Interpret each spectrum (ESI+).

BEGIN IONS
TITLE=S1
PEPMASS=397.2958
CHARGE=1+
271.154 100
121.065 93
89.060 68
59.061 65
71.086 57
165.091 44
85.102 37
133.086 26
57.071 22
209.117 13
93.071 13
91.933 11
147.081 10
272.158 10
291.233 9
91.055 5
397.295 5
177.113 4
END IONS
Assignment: [M+H]+ of C23H40O5; a weak lead is nonoxynol 4, CCCCCCCCCc1ccc(OCCOCCOCCOCCO)cc1 or something close to it. (p = 0.51). Elutes at 3.6 min.
Structure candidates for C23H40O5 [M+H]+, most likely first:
- 8% CCCCCCC(C)(C)c1ccc(OCCOCCOCCOCCO)cc1
- 7% nonoxynol 4, CCCCCCCCCc1ccc(OCCOCCOCCOCCO)cc1
- 85% none of these
Peak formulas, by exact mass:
- 57.071: C4H9+
- 71.086: C5H11+
- 85.102: C6H13+
- 91.055: C7H7+
- 93.071: C7H9+
- 121.065: C8H9O+
- 147.081: C10H11O+
- 165.091: C10H13O2+
- 209.117: C12H17O3+
- 271.154: C14H23O5+
- 291.233: C19H31O2+
- 397.295: C23H41O5+ precursor

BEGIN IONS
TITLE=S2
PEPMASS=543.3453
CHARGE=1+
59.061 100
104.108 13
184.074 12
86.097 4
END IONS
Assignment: Ion formula probably C31H47N2O6+. This ion alone may not settle the call. (p = 0.87). Elutes at 3.6 min.
Peak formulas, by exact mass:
- 59.061: C2H7N2+
- 104.108: C5H14NO+

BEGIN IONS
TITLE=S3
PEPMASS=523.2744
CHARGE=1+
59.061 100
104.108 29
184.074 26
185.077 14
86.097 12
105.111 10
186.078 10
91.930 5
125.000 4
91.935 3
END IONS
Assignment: Fragments with one fitting formula: 104.108 C5H14NO+, 86.097 C5H12N+, 59.061 C2H7N2+. Commonly read as 104.108 (choline), though other structures fit. Elutes at 3.6 min.

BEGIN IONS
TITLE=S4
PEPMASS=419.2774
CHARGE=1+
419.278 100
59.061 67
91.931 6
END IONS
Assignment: Composition C23H40NaO5+; not identified further. This ion alone may not settle the call. Elutes at 3.6 min.

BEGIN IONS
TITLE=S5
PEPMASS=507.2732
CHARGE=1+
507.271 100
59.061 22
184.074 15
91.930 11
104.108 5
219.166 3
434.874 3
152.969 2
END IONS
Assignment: Fragments with one fitting formula: 104.108 C5H14NO+, 59.061 C2H7N2+. Commonly read as 104.108 (choline), though other structures fit. Elutes at 3.6 min.

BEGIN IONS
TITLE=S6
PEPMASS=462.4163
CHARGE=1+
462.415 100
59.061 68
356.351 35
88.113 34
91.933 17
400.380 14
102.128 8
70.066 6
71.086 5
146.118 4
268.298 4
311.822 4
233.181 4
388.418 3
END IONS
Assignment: Ion formula probably C26H56NO5+. (p = 0.57). Elutes at 3.6 min.
Structure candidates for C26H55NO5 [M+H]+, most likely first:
- 22% CCCCCCCCCCCCCCCCN(CCOCCO)CCOCCOCCO (in silico)
- 78% none of these
Peak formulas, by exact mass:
- 70.066: C4H8N+
- 71.086: C5H11+
- 88.113: C5H14N+
- 102.128: C6H16N+
- 146.118: C7H16NO2+
- 356.351: C22H46NO2+
- 400.380: C24H50NO3+
- 462.415: C26H56NO5+ precursor

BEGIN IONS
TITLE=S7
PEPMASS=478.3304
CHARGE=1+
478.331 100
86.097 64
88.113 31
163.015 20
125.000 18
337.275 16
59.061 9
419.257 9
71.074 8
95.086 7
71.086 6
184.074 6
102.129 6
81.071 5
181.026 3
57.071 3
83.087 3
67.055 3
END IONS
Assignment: Likely the lipid LPC 16:0 (C24H50NO7P, [M+H-H2O]+). (p = 0.78). Elutes at 3.6 min.
Peak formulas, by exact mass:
- 57.071: C4H9+
- 71.086: C5H11+
- 81.071: C6H9+
- 83.087: C6H11+
- 86.097: C5H12N+
- 88.113: C5H14N+
- 95.086: C7H11+
- 102.129: C6H16N+
- 125.000: C2H6O4P+
- 163.015: C5H8O4P+
- 181.026: C5H10O5P+
- 184.074: C5H15NO4P+
- 337.275: C21H37O3+
- 419.257: C21H40O6P+
- 478.331: C24H49NO6P+ precursor

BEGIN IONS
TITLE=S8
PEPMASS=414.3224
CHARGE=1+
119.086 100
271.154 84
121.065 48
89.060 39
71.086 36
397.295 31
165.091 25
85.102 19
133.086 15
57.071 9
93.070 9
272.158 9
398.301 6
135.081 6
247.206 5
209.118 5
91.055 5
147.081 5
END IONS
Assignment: [M+NH4]+ of C23H40O5; a weak lead is nonoxynol 4, CCCCCCCCCc1ccc(OCCOCCOCCOCCO)cc1 or something close to it. (p = 0.51). Elutes at 3.6 min.
Structure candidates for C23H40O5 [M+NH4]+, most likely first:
- 30% CCCCCCC(C)(C)c1ccc(OCCOCCOCCOCCO)cc1
- 19% nonoxynol 4, CCCCCCCCCc1ccc(OCCOCCOCCOCCO)cc1
- 51% none of these
Peak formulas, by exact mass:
- 57.071: C4H9+
- 71.086: C5H11+
- 85.102: C6H13+
- 91.055: C7H7+
- 93.070: C7H9+
- 119.086: C9H11+
- 121.065: C8H9O+
- 135.081: C9H11O+
- 147.081: C10H11O+
- 165.091: C10H13O2+
- 209.118: C12H17O3+
- 271.154: C14H23O5+
- 397.295: C23H41O5+

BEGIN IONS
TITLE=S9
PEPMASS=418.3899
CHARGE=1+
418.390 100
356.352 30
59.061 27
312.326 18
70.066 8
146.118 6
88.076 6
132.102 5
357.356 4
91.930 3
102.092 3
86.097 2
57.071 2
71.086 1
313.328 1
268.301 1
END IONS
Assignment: [M+H]+ of C24H51NO4; probably CCCCCCCCCCCCCCCCN(CCOCCO)CCOCCO or a near isomer. (p = 0.75). Elutes at 3.6 min.
Structure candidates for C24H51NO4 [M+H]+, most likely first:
- 75% CCCCCCCCCCCCCCCCN(CCOCCO)CCOCCO
- 25% none of these
Peak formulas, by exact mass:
- 57.071: C4H9+
- 70.066: C4H8N+
- 71.086: C5H11+
- 86.097: C5H12N+
- 88.076: C4H10NO+
- 102.092: C5H12NO+
- 132.102: C6H14NO2+
- 146.118: C7H16NO2+
- 312.326: C20H42NO+
- 356.352: C22H46NO2+
- 418.390: C24H52NO4+ precursor

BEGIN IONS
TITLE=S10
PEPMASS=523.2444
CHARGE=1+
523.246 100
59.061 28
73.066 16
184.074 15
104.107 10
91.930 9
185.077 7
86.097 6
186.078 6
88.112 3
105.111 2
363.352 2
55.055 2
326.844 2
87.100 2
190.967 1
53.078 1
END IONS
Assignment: Fragments with one fitting formula: 104.107 C5H14NO+, 88.112 C5H14N+, 86.097 C5H12N+, 59.061 C2H7N2+, 55.055 C4H7+. Commonly read as 104.107 (choline), though other structures fit. Elutes at 3.7 min.

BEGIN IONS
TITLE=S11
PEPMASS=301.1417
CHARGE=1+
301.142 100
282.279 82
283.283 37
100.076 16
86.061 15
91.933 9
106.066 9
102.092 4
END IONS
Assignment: Fragments with one fitting formula: 106.066 C7H8N+, 86.061 C4H8NO+. Elutes at 3.7 min.

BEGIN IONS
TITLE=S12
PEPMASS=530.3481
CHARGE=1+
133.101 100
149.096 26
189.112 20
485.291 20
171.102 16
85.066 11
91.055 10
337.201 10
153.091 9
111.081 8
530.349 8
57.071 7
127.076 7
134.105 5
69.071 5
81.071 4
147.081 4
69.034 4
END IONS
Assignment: Likely formula C31H44O6 ([M+NH4]+, ion C31H48NO6+). Likely class: Benzene and substituted derivatives. (p = 0.90). Elutes at 3.7 min.
Peak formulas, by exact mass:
- 57.071: C4H9+
- 69.071: C5H9+
- 85.066: C5H9O+
- 91.055: C7H7+
- 111.081: C7H11O+
- 127.076: C7H11O2+
- 133.101: C10H13+
- 149.096: C10H13O+
- 153.091: C9H13O2+
- 171.102: C9H15O3+
- 189.112: C9H17O4+
- 337.201: C19H29O5+
- 485.291: C29H41O6+
- 530.349: C31H48NO6+ precursor

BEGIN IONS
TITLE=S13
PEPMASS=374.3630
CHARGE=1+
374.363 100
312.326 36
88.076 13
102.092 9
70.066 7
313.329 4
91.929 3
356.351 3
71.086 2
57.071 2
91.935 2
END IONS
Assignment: [M+H]+ of C22H47NO3; a weak lead is 2-[hexadecyl-[2-(2-hydroxyethoxy)ethyl]amino]ethanol, CCCCCCCCCCCCCCCCN(CCO)CCOCCO or something close to it. (p = 0.62). Elutes at 3.7 min.
Structure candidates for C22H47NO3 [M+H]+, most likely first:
- 62% 2-[hexadecyl-[2-(2-hydroxyethoxy)ethyl]amino]ethanol, CCCCCCCCCCCCCCCCN(CCO)CCOCCO
- 38% none of these
Peak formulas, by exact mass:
- 57.071: C4H9+
- 70.066: C4H8N+
- 71.086: C5H11+
- 88.076: C4H10NO+
- 102.092: C5H12NO+
- 312.326: C20H42NO+
- 356.351: C22H46NO2+
- 374.363: C22H48NO3+ precursor

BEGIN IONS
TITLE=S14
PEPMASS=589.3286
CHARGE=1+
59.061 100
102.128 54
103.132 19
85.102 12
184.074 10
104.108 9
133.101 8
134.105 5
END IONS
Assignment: Ion formula probably C29H45N6O7+. This spectrum alone may not be enough to confirm it. (p = 0.55). Elutes at 3.8 min.
Peak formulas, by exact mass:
- 59.061: C2H7N2+
- 85.102: C6H13+
- 102.128: C6H16N+
- 104.108: C5H14NO+
- 133.101: C10H13+

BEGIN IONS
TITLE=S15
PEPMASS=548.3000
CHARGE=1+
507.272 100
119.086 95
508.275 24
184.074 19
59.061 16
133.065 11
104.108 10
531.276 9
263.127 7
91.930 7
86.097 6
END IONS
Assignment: Candidate ion formulas, none certain: C22H42N7O9+ (91% of fragment height); C23H40F2N7O6+ (91% of fragment height); C25H46N3O8S+ (91% of fragment height). Under C22H42N7O9+: peaks explained: 531.276 C22H39N6O9+, 184.074 C7H10N3O3+, 133.065 C9H9O+, 119.086 C9H11+, 104.108 C5H14NO+, 86.097 C5H12N+, 59.061 C2H7N2+. Elutes at 3.8 min.

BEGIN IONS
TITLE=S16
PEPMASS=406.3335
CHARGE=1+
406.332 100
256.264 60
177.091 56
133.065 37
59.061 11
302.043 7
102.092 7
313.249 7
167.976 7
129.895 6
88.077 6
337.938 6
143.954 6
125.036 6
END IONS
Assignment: Ion formula probably C25H44NO3+. This ion alone may not settle the call. (p = 0.71). Elutes at 3.8 min.
Peak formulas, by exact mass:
- 88.077: C4H10NO+
- 102.092: C5H12NO+
- 133.065: C9H9O+
- 177.091: C11H13O2+
- 256.264: C16H34NO+
- 406.332: C25H44NO3+ precursor

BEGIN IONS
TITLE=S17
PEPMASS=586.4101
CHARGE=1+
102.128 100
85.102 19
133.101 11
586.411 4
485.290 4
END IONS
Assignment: Fragments with one fitting formula: 102.128 C6H16N+, 85.102 C6H13+. Candidate ion formulas, none certain: C35H56NO6+ (91% of fragment height). Elutes at 3.8 min.

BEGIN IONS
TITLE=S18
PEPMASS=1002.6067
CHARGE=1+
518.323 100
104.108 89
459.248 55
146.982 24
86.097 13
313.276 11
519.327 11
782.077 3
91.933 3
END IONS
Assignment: Fragments with one fitting formula: 104.108 C5H14NO+, 86.097 C5H12N+. Commonly read as 104.108 (choline), though other structures fit. Elutes at 3.8 min.

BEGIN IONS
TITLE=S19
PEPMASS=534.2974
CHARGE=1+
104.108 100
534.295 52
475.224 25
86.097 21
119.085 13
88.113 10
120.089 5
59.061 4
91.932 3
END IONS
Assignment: Likely the lipid LPC 16:0 (C24H50NO7P, [M+K]+). (p = 0.83). Elutes at 3.8 min.
Peak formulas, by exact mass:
- 86.097: C5H12N+
- 88.113: C5H14N+
- 104.108: C5H14NO+
- 119.085: C9H11+
- 475.224: C21H41KO7P+
- 534.295: C24H50KNO7P+ precursor

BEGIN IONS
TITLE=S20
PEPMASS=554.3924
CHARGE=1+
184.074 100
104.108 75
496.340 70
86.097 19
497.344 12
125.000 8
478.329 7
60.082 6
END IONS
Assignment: Likely formula C26H53N2O7P ([M+NH4]+, ion C26H57N3O7P+). (p = 0.72). Elutes at 3.9 min.
Peak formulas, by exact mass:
- 60.082: C3H10N+
- 86.097: C5H12N+
- 104.108: C5H14NO+
- 478.329: C24H49NO6P+
- 496.340: C24H51NO7P+

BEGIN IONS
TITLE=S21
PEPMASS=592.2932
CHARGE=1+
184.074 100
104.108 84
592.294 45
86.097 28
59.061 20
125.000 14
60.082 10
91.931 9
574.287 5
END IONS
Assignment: Fragments with one fitting formula: 104.108 C5H14NO+, 86.097 C5H12N+, 60.082 C3H10N+, 59.061 C2H7N2+. Commonly read as 104.108 (choline), though other structures fit. Elutes at 3.9 min.

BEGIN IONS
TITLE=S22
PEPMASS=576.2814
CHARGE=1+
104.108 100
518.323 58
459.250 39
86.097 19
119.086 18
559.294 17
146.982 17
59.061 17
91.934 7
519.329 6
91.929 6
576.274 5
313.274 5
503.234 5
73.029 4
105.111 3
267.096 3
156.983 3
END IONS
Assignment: Fragments with one fitting formula: 104.108 C5H14NO+, 86.097 C5H12N+, 59.061 C2H7N2+. Commonly read as 104.108 (choline), 86.097 (leucine or isoleucine immonium), though other structures fit. Elutes at 3.9 min.

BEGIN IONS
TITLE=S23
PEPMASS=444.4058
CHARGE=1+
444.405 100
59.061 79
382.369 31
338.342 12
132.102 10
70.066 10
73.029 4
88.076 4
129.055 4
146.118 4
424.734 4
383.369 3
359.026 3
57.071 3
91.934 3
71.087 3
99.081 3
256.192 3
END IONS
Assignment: Fragments with one fitting formula: 88.076 C4H10NO+, 73.029 C3H5O2+, 70.066 C4H8N+, 59.061 C2H7N2+. Elutes at 3.9 min.

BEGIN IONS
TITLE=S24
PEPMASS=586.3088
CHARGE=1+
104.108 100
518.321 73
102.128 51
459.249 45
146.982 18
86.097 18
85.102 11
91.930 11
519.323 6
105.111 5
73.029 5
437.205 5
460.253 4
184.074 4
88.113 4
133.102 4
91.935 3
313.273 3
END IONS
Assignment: Fragments with one fitting formula: 104.108 C5H14NO+, 102.128 C6H16N+, 86.097 C5H12N+, 85.102 C6H13+. Commonly read as 104.108 (choline), though other structures fit. Candidate ion formulas, none certain: C25H48NO14+ (82% of fragment height). Elutes at 3.9 min.

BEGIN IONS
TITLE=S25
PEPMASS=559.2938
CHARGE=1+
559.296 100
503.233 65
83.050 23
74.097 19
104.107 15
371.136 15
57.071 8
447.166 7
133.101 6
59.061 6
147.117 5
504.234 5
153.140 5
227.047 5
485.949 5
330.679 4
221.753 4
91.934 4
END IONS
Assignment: Neutral losses: C4H8 to 503.233. Fragments with one fitting formula: 153.140 C9H17N2+, 104.107 C5H14NO+, 74.097 C4H12N+, 59.061 C2H7N2+, 57.071 C4H9+. Commonly read as 104.107 (choline), though other structures fit. Elutes at 3.9 min.

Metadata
Source: Homo sapiens
Instrument: Q-Exactive
Preparation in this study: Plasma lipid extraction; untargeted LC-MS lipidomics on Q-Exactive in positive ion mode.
Method: positive mode LC-MS, Q-Exactive
Clinical group: early-stage lung cancer
Material: plasma
Study: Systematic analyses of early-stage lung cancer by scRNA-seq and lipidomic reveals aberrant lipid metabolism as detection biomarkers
